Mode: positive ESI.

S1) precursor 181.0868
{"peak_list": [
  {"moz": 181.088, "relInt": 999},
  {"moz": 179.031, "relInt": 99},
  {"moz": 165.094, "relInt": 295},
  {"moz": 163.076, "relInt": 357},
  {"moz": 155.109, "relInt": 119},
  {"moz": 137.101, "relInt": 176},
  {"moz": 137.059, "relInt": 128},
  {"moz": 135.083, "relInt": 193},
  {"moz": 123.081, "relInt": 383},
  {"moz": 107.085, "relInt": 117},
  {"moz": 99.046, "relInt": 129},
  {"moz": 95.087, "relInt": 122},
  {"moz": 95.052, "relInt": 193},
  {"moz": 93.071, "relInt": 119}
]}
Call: Precursor loses H2O to 163.076, C2H2O3 to 107.085. By mass alone: 107.085 C8H11+. Elutes at 125 s.

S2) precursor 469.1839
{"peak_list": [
  {"moz": 467.273, "relInt": 525},
  {"moz": 467.229, "relInt": 474},
  {"moz": 452.179, "relInt": 557, "label": "C24H29NaO7+•"},
  {"moz": 451.176, "relInt": 661},
  {"moz": 433.163, "relInt": 855},
  {"moz": 349.140, "relInt": 503},
  {"moz": 325.138, "relInt": 999, "label": "C18H22NaO4+"},
  {"moz": 307.128, "relInt": 618, "label": "C18H20NaO3+"},
  {"moz": 267.157, "relInt": 733},
  {"moz": 251.124, "relInt": 542, "label": "C12H20NaO4+"},
  {"moz": 249.112, "relInt": 514, "label": "C14H17O4+"},
  {"moz": 191.084, "relInt": 970},
  {"moz": 181.051, "relInt": 615},
  {"moz": 169.049, "relInt": 564, "label": "C8H9O4+"}
]}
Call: Best ion formula, uncertain: C24H30NaO8+. Elutes at 171 s.

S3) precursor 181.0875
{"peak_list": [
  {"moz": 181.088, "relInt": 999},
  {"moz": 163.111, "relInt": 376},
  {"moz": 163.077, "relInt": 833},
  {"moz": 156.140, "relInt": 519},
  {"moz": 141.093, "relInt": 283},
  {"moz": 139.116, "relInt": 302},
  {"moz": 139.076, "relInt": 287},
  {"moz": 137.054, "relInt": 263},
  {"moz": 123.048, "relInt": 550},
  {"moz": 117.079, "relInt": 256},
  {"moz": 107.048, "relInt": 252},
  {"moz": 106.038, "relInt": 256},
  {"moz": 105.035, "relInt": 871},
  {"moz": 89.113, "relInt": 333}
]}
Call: Precursor loses H2O to 163.077, C2H2O to 139.076. Elutes at 203 s.

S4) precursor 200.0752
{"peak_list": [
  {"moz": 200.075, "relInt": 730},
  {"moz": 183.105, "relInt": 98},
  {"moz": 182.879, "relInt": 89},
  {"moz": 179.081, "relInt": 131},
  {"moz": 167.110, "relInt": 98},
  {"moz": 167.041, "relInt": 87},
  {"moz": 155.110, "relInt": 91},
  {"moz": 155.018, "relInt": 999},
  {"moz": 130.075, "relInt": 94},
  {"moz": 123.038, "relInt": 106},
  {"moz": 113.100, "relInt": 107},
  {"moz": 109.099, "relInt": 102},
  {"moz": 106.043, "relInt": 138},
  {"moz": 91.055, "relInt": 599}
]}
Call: By mass alone: 91.055 C7H7+. Elutes at 225 s.

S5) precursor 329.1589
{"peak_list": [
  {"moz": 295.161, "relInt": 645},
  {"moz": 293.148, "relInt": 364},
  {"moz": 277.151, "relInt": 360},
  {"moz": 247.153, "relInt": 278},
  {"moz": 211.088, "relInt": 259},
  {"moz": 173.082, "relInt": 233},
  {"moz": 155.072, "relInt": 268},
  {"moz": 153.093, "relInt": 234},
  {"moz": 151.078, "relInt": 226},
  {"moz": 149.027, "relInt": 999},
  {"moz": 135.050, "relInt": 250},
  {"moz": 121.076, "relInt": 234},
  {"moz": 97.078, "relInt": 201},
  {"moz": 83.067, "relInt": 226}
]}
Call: By mass alone: 121.076 C7H9N2+. Elutes at 315 s.

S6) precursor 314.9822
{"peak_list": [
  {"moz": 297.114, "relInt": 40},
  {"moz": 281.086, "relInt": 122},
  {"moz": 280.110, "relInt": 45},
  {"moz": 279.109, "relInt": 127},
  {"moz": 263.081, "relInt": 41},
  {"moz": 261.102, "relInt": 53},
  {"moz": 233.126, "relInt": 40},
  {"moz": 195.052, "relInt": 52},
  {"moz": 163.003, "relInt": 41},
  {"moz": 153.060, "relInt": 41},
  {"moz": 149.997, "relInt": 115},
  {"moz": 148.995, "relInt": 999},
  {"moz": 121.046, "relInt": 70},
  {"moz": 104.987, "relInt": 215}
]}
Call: Formula candidates: C10H7F3KN2O2S+ (score 0.49, explains 50%). Elutes at 316 s.

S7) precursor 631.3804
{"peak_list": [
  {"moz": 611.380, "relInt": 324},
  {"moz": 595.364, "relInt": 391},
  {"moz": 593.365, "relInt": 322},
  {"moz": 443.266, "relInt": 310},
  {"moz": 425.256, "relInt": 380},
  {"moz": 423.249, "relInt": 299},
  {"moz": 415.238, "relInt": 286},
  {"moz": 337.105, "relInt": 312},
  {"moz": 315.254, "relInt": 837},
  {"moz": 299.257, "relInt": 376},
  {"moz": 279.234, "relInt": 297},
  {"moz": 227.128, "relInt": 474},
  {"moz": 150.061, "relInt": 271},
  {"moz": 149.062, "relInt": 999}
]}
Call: Not annotated. Elutes at 339 s.

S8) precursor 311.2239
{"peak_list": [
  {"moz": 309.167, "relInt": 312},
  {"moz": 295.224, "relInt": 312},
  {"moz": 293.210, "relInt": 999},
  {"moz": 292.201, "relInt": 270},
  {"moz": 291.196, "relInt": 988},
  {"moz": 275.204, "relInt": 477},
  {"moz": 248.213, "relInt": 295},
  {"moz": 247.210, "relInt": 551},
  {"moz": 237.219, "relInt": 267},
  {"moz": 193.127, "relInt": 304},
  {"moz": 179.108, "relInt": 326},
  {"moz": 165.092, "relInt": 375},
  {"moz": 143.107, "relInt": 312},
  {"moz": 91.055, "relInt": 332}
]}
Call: Best ion formula, uncertain: C18H31O4+. A better scan would help confirm this. Elutes at 353 s.

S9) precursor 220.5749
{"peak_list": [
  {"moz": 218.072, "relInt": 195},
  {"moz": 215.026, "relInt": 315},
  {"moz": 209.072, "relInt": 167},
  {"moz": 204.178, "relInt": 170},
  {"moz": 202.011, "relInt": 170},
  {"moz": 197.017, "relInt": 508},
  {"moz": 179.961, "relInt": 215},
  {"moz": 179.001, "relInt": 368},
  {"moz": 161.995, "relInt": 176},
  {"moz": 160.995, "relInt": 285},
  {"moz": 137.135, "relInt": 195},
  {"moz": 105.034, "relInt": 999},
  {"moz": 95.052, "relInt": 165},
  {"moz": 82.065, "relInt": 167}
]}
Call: No annotation. Elutes at 356 s.

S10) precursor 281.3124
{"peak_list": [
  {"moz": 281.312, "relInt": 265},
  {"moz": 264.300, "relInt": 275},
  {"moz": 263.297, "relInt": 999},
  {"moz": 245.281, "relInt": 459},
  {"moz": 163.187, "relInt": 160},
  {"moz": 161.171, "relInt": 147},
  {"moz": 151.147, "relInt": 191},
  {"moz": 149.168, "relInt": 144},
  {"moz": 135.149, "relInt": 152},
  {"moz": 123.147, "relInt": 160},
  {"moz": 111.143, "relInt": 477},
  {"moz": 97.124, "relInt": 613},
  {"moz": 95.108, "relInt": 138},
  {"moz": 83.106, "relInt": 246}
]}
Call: Unknown. Elutes at 375 s.

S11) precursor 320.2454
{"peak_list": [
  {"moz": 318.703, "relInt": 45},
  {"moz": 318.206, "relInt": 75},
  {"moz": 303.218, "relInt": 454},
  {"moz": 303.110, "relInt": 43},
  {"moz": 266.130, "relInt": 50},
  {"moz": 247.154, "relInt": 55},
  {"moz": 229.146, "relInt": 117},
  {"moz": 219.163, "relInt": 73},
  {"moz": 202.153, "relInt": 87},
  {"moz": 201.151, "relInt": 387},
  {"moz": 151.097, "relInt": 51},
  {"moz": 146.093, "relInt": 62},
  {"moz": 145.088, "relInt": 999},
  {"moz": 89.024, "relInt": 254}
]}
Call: Precursor loses NH3 to 303.218. Elutes at 403 s.

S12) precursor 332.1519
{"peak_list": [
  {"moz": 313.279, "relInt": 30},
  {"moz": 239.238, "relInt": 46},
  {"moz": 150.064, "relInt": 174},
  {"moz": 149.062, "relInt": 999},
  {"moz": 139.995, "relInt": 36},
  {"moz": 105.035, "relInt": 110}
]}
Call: Composition C18H22NO5+; not identified further. A better scan would help confirm this. Some main peaks are unassigned, so the spectrum may be mixed. Elutes at 463 s.

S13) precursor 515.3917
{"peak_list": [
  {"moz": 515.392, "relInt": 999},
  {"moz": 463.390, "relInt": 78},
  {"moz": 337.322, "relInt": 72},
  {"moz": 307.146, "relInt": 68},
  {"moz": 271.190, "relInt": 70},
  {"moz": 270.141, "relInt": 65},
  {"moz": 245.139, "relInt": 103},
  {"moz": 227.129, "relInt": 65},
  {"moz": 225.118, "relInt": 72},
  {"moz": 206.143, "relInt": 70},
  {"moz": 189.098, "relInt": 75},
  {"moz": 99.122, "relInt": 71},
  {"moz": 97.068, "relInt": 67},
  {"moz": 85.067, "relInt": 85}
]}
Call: Best ion formula, uncertain: C27H56NaO7+. This ion alone may not settle the call. Elutes at 464 s.

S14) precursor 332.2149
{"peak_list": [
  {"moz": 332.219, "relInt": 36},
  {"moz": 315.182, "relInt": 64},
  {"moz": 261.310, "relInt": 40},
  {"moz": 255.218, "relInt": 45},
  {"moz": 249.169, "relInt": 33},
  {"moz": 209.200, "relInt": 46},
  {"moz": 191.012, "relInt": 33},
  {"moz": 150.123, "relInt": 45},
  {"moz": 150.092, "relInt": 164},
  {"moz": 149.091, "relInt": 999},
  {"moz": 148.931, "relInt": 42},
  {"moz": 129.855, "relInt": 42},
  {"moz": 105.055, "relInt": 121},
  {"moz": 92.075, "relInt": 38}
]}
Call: By mass alone: 149.091 C5H13N2O3+, 105.055 C4H9O3+. Elutes at 575 s.

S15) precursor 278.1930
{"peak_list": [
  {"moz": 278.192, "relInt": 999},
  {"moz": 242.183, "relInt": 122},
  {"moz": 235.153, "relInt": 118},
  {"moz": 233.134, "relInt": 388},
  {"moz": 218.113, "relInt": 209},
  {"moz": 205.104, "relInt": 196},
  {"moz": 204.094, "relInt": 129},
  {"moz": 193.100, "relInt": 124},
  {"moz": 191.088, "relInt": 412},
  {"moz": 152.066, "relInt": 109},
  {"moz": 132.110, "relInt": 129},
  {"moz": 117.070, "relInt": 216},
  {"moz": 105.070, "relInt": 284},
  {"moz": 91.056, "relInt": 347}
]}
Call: Precursor loses C2H7N to 233.134. By mass alone: 117.070 C9H9+, 105.070 C8H9+. Elutes at 586 s.

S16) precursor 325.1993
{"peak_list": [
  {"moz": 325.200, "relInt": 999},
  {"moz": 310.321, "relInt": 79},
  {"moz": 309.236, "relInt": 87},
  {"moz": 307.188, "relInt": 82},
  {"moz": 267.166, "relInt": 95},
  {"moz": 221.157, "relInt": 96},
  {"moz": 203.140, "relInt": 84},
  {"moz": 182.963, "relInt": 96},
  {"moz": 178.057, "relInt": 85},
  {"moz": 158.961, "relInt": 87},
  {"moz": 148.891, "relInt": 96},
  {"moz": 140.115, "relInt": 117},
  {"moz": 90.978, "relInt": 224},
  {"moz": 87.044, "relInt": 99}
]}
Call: Precursor loses H2O to 307.188. By mass alone: 87.044 C4H7O2+. Elutes at 591 s.

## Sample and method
Source: Homo sapiens
Instrument: maXis
Preparation in this study: Swab samples analyzed by LC-MS on a C18 column in positive mode, maXis instrument.
Sample: method: C18 column, positive mode, maXis; material: skin swab, navel
Study: Surferbiome London
